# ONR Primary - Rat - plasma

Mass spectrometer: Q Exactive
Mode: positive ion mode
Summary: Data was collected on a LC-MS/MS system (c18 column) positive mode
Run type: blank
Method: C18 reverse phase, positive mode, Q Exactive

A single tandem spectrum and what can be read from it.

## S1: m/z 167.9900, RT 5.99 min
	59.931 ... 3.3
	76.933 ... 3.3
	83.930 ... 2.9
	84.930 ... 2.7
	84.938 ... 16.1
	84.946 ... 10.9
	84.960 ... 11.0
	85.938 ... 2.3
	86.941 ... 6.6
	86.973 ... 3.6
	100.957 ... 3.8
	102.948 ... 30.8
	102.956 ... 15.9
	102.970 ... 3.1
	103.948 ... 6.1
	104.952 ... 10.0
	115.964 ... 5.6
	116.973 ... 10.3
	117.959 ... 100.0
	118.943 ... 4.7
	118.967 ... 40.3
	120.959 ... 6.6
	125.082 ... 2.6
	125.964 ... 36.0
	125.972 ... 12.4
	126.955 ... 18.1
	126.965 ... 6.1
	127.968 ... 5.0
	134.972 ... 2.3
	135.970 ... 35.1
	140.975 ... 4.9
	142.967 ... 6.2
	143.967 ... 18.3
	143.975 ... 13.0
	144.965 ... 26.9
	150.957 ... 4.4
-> Reads as inorganic or metal-containing ion. Confidence 0.80.
